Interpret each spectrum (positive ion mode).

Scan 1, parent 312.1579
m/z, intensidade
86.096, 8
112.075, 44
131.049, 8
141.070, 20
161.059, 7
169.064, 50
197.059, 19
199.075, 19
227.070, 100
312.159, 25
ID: Likely Piperettine, O=C(C=CC=CC=Cc1ccc2c(c1)OCO2)N1CCCCC1 (C19H21NO3, [M+H]+). Confidence 0.71. RT 4.7 min.
Fragment ions: m/z 312.159 C19H22NO3+ precursor; m/z 227.070 C14H11O3+ from *C(=O)C=CC=CC=Cc1ccc2c(c1)OCO2; m/z 199.075 C13H11O2+ from *C=CC=CC=Cc1ccc2c(c1)OCO2; m/z 197.059 C13H9O2+; m/z 169.064 C12H9O+; m/z 161.059 C10H9O2+; m/z 141.070 C11H9+; m/z 131.049 C9H7O+; m/z 112.075 C6H10NO+ from *C(=O)N1CCCCC1; m/z 86.096 C5H12N+ from *N1CCCCC1
Chance of each structure for C19H21NO3 [M+H]+: Piperettine, O=C(C=CC=CC=Cc1ccc2c(c1)OCO2)N1CCCCC1, p=71%; something else, p=29%

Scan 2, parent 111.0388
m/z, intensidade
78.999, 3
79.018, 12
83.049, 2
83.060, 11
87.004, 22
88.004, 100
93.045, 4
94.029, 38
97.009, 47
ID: No confident match or formula. RT 4.7 min.

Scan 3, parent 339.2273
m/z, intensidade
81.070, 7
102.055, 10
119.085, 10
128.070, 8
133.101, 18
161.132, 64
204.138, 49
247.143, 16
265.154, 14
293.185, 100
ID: C18H31N2O4+; most likely C18H30N2O4 as [M+H]+. No structure assigned. Confidence 0.72. RT 4.7 min.
Fragment ions: m/z 293.185 C16H25N2O3+ (loss of C2H6O); m/z 265.154 C14H21N2O3+ (loss of C4H10O); m/z 204.138 C13H18NO+; m/z 161.132 C12H17+; m/z 133.101 C10H13+; m/z 128.070 C6H10NO2+; m/z 119.085 C9H11+; m/z 102.055 C4H8NO2+; m/z 81.070 C6H9+

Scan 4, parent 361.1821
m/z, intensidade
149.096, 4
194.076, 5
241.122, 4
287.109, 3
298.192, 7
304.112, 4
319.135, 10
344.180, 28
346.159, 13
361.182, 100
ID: Neutral losses: C3H6 to 319.135. Formula candidates: C21H29O3S+ 0.89. Assuming C21H29O3S+: fragment formulas: 319.135 C18H23O3S+, 287.109 C17H19O2S+, 241.122 C16H17O2+, 149.096 C10H13O+. RT 4.8 min.

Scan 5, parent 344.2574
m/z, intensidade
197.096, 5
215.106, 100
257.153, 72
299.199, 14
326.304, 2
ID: Tentative composition C22H34NO2+. Confidence 0.81. RT 4.9 min.
Fragment ions: m/z 299.199 C20H27O2+ (loss of C2H7N); m/z 257.153 C17H21O2+ (loss of C5H13N); m/z 215.106 C14H15O2+

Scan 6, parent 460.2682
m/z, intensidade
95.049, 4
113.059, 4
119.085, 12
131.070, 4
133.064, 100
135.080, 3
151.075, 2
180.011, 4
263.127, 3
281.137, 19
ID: Tentative composition C26H38NO6+. Confidence 0.84. RT 4.9 min.
Fragment ions: m/z 281.137 C15H21O5+; m/z 133.064 C9H9O+; m/z 119.085 C9H11+

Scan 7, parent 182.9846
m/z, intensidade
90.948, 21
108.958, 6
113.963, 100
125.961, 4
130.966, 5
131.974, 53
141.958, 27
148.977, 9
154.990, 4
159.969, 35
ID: Reads as iron adduct ion (FeC5H7N2O2+). Confidence 0.91. RT 5.0 min.

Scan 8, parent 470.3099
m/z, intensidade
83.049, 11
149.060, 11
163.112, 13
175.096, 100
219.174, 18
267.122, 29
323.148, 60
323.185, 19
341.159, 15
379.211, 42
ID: C25H44NO7+; most likely C25H40O7 as [M+NH4]+. No structure assigned. Confidence 0.84. RT 5.0 min.
Fragment ions: m/z 341.159 C17H25O7+; m/z 323.185 C18H27O5+; m/z 267.122 C14H19O5+; m/z 219.174 C15H23O+; m/z 175.096 C8H15O4+; m/z 163.112 C11H15O+; m/z 149.060 C9H9O2+; m/z 83.049 C5H7O+
Chance of each structure for C25H40O7 [M+NH4]+: CCC(=O)OCC(CO)(CO)COC(=O)CCc1cc(C(C)(C)C)c(O)c(C(C)(C)C)c1 (in silico), p=20%; something else, p=80%

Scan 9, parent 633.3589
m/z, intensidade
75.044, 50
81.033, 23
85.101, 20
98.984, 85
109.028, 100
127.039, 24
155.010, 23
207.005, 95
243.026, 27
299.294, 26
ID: Fragments with one fitting formula: 127.039 C6H7O3+, 109.028 C6H5O2+, 85.101 C6H13+, 81.033 C5H5O+, 75.044 C3H7O2+. Formula candidates: C33H54NaO10+ 0.30. RT 5.0 min.

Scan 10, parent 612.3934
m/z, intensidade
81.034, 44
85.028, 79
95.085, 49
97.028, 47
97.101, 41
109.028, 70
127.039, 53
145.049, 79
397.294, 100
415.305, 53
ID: C29H58NO12+; most likely C29H54O12 as [M+NH4]+. No structure assigned. Confidence 0.99. RT 5.0 min.
Fragment ions: m/z 415.305 C23H43O6+; m/z 145.049 C6H9O4+; m/z 127.039 C6H7O3+; m/z 109.028 C6H5O2+; m/z 97.101 C7H13+; m/z 97.028 C5H5O2+; m/z 95.085 C7H11+; m/z 85.028 C4H5O2+; m/z 81.034 C5H5O+

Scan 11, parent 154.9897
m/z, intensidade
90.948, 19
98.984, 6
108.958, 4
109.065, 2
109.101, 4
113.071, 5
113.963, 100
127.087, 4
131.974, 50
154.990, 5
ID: Likely inorganic or metal-containing ion. Confidence 0.80. RT 5.0 min.

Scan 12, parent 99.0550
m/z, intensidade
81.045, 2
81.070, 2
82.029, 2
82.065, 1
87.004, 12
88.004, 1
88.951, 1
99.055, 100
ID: C4H7N2O+; most likely C4H6N2O as [M+H]+. No structure assigned. RT 5.0 min.

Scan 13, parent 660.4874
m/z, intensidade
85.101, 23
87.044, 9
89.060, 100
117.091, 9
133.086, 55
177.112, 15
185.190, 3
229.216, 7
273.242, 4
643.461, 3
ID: [M+NH4]+ of C32H66O12; a weak lead is CCCCCCCCCCOCCOCCOCCOCCOCCOCCOCCOCCOCCOCCOCCO or something close to it. Class: Organooxygen compounds. Confidence 0.59. RT 5.1 min.
Fragment ions: m/z 273.242 C16H33O3+; m/z 229.216 C14H29O2+; m/z 177.112 C8H17O4+; m/z 133.086 C6H13O3+; m/z 117.091 C6H13O2+; m/z 89.060 C4H9O2+; m/z 87.044 C4H7O2+; m/z 85.101 C6H13+
Chance of each structure for C32H66O12 [M+NH4]+: CCCCCCCCCCOCCOCCOCCOCCOCCOCCOCCOCCOCCOCCOCCO, p=59%; something else, p=41%

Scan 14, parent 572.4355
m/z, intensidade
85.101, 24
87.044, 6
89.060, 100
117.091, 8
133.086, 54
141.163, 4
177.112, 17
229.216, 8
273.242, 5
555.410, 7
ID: [M+NH4]+ of C28H58O10; a weak lead is CCCCCCCCCCOCCOCCOCCOCCOCCOCCOCCOCCOCCO or something close to it. Class: Organooxygen compounds. Confidence 0.52. RT 5.1 min.
Fragment ions: m/z 555.410 C28H59O10+ (loss of NH3); m/z 273.242 C16H33O3+; m/z 229.216 C14H29O2+; m/z 177.112 C8H17O4+; m/z 133.086 C6H13O3+; m/z 117.091 C6H13O2+; m/z 89.060 C4H9O2+; m/z 87.044 C4H7O2+; m/z 85.101 C6H13+
Chance of each structure for C28H58O10 [M+NH4]+: CCCCCCCCCCOCCOCCOCCOCCOCCOCCOCCOCCOCCO, p=52%; CC(C)CCCCCCCOCCOCCOCCOCCOCCOCCOCCOCCOCCO, p=4%; something else, p=44%

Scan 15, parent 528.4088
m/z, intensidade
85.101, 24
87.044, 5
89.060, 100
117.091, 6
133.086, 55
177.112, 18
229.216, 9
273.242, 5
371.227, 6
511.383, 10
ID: [M+NH4]+ of C26H54O9; a weak lead is CCCCCCCCCCOCCOCCOCCOCCOCCOCCOCCOCCO or something close to it. Class: Organooxygen compounds. Confidence 0.70. RT 5.1 min.
Fragment ions: m/z 511.383 C26H55O9+ (loss of NH3); m/z 371.227 C16H35O9+; m/z 273.242 C16H33O3+; m/z 229.216 C14H29O2+; m/z 177.112 C8H17O4+; m/z 133.086 C6H13O3+; m/z 117.091 C6H13O2+; m/z 89.060 C4H9O2+; m/z 87.044 C4H7O2+; m/z 85.101 C6H13+
Chance of each structure for C26H54O9 [M+NH4]+: CCCCCCCCCCOCCOCCOCCOCCOCCOCCOCCOCCO, p=70%; something else, p=30%

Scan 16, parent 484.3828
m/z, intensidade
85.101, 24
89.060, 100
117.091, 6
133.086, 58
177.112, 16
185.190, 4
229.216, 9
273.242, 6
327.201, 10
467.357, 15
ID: [M+NH4]+ of C24H50O8; a weak lead is CCCCCCCCCCOCCOCCOCCOCCOCCOCCOCCO or something close to it. Class: Organooxygen compounds. Confidence 0.66. RT 5.1 min.
Fragment ions: m/z 467.357 C24H51O8+ (loss of NH3); m/z 327.201 C14H31O8+; m/z 229.216 C14H29O2+; m/z 177.112 C8H17O4+; m/z 133.086 C6H13O3+; m/z 117.091 C6H13O2+; m/z 89.060 C4H9O2+; m/z 85.101 C6H13+
Chance of each structure for C24H50O8 [M+NH4]+: CCCCCCCCCCOCCOCCOCCOCCOCCOCCOCCO, p=66%; something else, p=34%

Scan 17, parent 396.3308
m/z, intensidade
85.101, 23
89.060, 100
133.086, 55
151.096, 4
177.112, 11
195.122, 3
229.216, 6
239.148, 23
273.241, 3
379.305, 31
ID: [M+NH4]+ of C20H42O6; a weak lead is 2-[2-[2-[2-(2-decoxyethoxy)ethoxy]ethoxy]ethoxy]ethanol, CCCCCCCCCCOCCOCCOCCOCCOCCO or something close to it. Class: Organooxygen compounds. Confidence 0.52. RT 5.1 min.
Fragment ions: m/z 379.305 C20H43O6+ (loss of NH3); m/z 239.148 C10H23O6+; m/z 177.112 C8H17O4+; m/z 133.086 C6H13O3+; m/z 89.060 C4H9O2+; m/z 85.101 C6H13+
Chance of each structure for C20H42O6 [M+NH4]+: 2-[2-[2-[2-(2-decoxyethoxy)ethoxy]ethoxy]ethoxy]ethanol, CCCCCCCCCCOCCOCCOCCOCCOCCO, p=52%; CCCCC(C)CCCCOCCOCCOCCOCCOCCO, p=6%; CCCCCCC(C)CCOCCOCCOCCOCCOCCO, p=5%; CC(C)CCCCCCCOCCOCCOCCOCCOCCO, p=4%; CCCCCC(C)CCCOCCOCCOCCOCCOCCO, p=4%; something else, p=29%

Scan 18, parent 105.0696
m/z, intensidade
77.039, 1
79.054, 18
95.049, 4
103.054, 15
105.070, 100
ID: The ion is C8H9+. RT 5.1 min.

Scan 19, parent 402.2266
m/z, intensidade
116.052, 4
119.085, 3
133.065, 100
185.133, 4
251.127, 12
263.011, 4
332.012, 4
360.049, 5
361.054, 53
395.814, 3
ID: C23H32NO5+; most likely C23H28O5 as [M+NH4]+. No structure assigned. This scan alone may not settle the call. Confidence 0.92. RT 5.2 min.
Fragment ions: m/z 251.127 C14H19O4+; m/z 185.133 C14H17+; m/z 133.065 C9H9O+
Chance of each structure for C23H28O5 [M+NH4]+: C=C(C)C(=O)OCCOc1ccc(C(C)(C)c2ccc(OCCO)cc2)cc1 (in silico), p=18%; something else, p=82%

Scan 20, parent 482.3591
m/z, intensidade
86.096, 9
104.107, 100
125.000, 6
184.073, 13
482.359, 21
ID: Likely the lipid LPC O-16:0 (C24H52NO6P, [M+H]+). Confidence 0.84. RT 5.2 min.
Fragment ions: m/z 482.359 C24H53NO6P+ precursor; m/z 184.073 C5H15NO4P+; m/z 125.000 C2H6O4P+; m/z 104.107 C5H14NO+; m/z 86.096 C5H12N+

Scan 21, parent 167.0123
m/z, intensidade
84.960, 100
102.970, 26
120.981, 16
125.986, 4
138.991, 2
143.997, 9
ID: Likely inorganic or metal-containing ion. Confidence 0.80. RT 5.2 min.

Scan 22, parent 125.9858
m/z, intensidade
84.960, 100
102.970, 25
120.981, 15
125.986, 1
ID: Reads as calcium adduct ion (CaC3H4NO2+). Confidence 0.65. RT 5.2 min.

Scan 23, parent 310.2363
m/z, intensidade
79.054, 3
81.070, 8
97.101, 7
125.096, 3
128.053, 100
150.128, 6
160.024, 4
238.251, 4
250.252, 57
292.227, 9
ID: Tentative composition C18H32NO3+. Some main peaks are unassigned, so the spectrum may be mixed. RT 5.2 min.

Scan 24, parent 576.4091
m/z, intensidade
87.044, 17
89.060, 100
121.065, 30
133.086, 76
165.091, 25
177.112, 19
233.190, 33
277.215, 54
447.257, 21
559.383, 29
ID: Tentatively Anapoe-X-114, CC(C)(C)CC(C)(C)c1ccc(OCCOCCOCCOCCOCCOCCOCCOCCO)cc1 (C30H54O9, [M+NH4]+). Confidence 0.53. RT 5.2 min.
Fragment ions: m/z 559.383 C30H55O9+ (loss of NH3); m/z 447.257 C22H39O9+; m/z 277.215 C18H29O2+; m/z 233.190 C16H25O+; m/z 177.112 C8H17O4+; m/z 165.091 C10H13O2+; m/z 133.086 C6H13O3+; m/z 121.065 C8H9O+; m/z 89.060 C4H9O2+; m/z 87.044 C4H7O2+
Chance of each structure for C30H54O9 [M+NH4]+: Anapoe-X-114, CC(C)(C)CC(C)(C)c1ccc(OCCOCCOCCOCCOCCOCCOCCOCCO)cc1, p=53%; CCCCCCCCc1ccc(OCCOCCOCCOCCOCCOCCOCCOCCO)cc1, p=11%; something else, p=36%

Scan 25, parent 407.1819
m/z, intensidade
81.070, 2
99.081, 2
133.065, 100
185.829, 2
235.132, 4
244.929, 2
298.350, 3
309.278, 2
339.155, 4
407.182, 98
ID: Tentative composition C23H28NaO5+. Class: Benzene and substituted derivatives. Confidence 0.76. RT 5.3 min.
Fragment ions: m/z 407.182 C23H28NaO5+ precursor; m/z 339.155 C19H24NaO4+ (loss of C4H4O); m/z 235.132 C14H19O3+; m/z 133.065 C9H9O+

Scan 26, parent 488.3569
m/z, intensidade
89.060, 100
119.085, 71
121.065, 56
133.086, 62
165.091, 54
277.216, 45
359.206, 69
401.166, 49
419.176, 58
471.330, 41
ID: Likely CC(C)(C)CC(C)(C)c1ccc(OCCOCCOCCOCCOCCOCCO)cc1 (C26H46O7, [M+NH4]+). Confidence 0.74. RT 5.3 min.
Fragment ions: m/z 471.330 C26H47O7+ (loss of NH3); m/z 359.206 C18H31O7+ from *c1ccc(OCCOCCOCCOCCOCCOCCO)cc1; m/z 165.091 C10H13O2+; m/z 121.065 C8H9O+; m/z 119.085 C9H11+
Chance of each structure for C26H46O7 [M+NH4]+: CC(C)(C)CC(C)(C)c1ccc(OCCOCCOCCOCCOCCOCCO)cc1, p=74%; something else, p=26%

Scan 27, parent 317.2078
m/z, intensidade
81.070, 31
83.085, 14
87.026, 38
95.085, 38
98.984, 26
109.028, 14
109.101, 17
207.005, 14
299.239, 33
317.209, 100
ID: The ion is C18H30NaO3+. This ion alone may not settle the call. Confidence 0.98. RT 5.3 min.
Fragment ions: m/z 317.209 C18H30NaO3+ precursor; m/z 109.101 C8H13+; m/z 109.028 C6H5O2+; m/z 95.085 C7H11+; m/z 83.085 C6H11+; m/z 81.070 C6H9+

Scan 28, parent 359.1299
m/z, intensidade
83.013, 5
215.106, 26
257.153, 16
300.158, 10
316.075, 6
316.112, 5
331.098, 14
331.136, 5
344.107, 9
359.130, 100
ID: Reads as calcium adduct ion (CaC14H27N2O4S+). Confidence 0.54. RT 5.3 min.

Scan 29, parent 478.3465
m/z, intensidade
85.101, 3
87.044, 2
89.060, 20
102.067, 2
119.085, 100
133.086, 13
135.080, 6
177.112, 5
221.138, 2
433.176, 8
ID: Fragments with one fitting formula: 135.080 C9H11O+, 133.086 C6H13O3+, 119.085 C9H11+, 89.060 C4H9O2+. Formula candidates: C23H48N3O7+ 0.09. RT 5.3 min.

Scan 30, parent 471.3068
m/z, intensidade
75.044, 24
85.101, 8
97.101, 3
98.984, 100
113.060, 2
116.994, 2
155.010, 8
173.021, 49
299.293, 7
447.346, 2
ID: A weak lead: LPG O-16:0, C22H47O8P, [M+H]+. Confidence 0.68. RT 5.4 min.
Fragment ions: m/z 299.293 C19H39O2+; m/z 173.021 C3H10O6P+; m/z 155.010 C3H8O5P+; m/z 98.984 H4O4P+; m/z 85.101 C6H13+; m/z 75.044 C3H7O2+

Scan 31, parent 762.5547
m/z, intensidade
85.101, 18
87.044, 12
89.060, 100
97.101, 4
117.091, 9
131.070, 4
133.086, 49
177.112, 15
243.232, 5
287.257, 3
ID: Tentative composition C37H80NO14+. Class: Organooxygen compounds. Confidence 0.60. RT 5.4 min.
Fragment ions: m/z 243.232 C15H31O2+; m/z 177.112 C8H17O4+; m/z 133.086 C6H13O3+; m/z 131.070 C6H11O3+; m/z 117.091 C6H13O2+; m/z 97.101 C7H13+; m/z 89.060 C4H9O2+; m/z 87.044 C4H7O2+; m/z 85.101 C6H13+
Chance of each structure for C37H76O14 [M+NH4]+: CCCCCCCCCCOCC(C)OCCOCCOCCOCCOCCOCCOCCOCCOCCOCCOCCOCCO (in silico), p=12%; CCCCCCCCCCCOCCOCCOCCOCCOCCOCCOCCOCCOCCOCCOCCOCCOCCO, p=3%; something else, p=85%

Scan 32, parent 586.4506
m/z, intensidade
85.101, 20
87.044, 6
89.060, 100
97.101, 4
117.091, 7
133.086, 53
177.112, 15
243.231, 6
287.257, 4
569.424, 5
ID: [M+NH4]+ of C29H60O10; a weak lead is CCCCCCCCCCCOCCOCCOCCOCCOCCOCCOCCOCCOCCO or something close to it. Class: Organooxygen compounds. Confidence 0.60. RT 5.4 min.
Fragment ions: m/z 569.424 C29H61O10+ (loss of NH3); m/z 243.231 C15H31O2+; m/z 177.112 C8H17O4+; m/z 133.086 C6H13O3+; m/z 117.091 C6H13O2+; m/z 89.060 C4H9O2+; m/z 87.044 C4H7O2+; m/z 85.101 C6H13+
Chance of each structure for C29H60O10 [M+NH4]+: CCCCCCCCCCCOCCOCCOCCOCCOCCOCCOCCOCCOCCO, p=60%; something else, p=40%

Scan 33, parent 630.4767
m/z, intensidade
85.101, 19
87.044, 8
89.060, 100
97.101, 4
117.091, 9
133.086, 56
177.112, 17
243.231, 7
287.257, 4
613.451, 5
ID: [M+NH4]+ of C31H64O11; a weak lead is CCCCCCCCCCCOCCOCCOCCOCCOCCOCCOCCOCCOCCOCCO or something close to it. Class: Organooxygen compounds. Confidence 0.58. RT 5.4 min.
Fragment ions: m/z 613.451 C31H65O11+ (loss of NH3); m/z 243.231 C15H31O2+; m/z 177.112 C8H17O4+; m/z 133.086 C6H13O3+; m/z 117.091 C6H13O2+; m/z 97.101 C7H13+; m/z 89.060 C4H9O2+; m/z 87.044 C4H7O2+; m/z 85.101 C6H13+
Chance of each structure for C31H64O11 [M+NH4]+: CCCCCCCCCCCOCCOCCOCCOCCOCCOCCOCCOCCOCCOCCO, p=58%; something else, p=42%

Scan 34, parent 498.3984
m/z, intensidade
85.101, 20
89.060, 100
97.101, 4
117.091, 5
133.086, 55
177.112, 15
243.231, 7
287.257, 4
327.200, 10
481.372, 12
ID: [M+NH4]+ of C25H52O8; a weak lead is CCCCCCCCCCCOCCOCCOCCOCCOCCOCCOCCO or something close to it. Confidence 0.56. RT 5.4 min.
Fragment ions: m/z 481.372 C25H53O8+ (loss of NH3); m/z 327.200 C14H31O8+; m/z 243.231 C15H31O2+; m/z 177.112 C8H17O4+; m/z 133.086 C6H13O3+; m/z 117.091 C6H13O2+; m/z 89.060 C4H9O2+; m/z 85.101 C6H13+
Chance of each structure for C25H52O8 [M+NH4]+: CCCCCCCCCCCOCCOCCOCCOCCOCCOCCOCCO, p=56%; something else, p=44%

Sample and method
Sample origin: Homo sapiens
Mass spectrometer: Q Exactive
Preparation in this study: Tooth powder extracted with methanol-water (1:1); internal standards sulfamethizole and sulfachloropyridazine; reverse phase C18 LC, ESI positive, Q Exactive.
Material: tooth powder
Method: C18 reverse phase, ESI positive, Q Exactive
Extract: methanol-water (1:1)
Clinical group: no disease reported
Study: phase2 1000 teeth
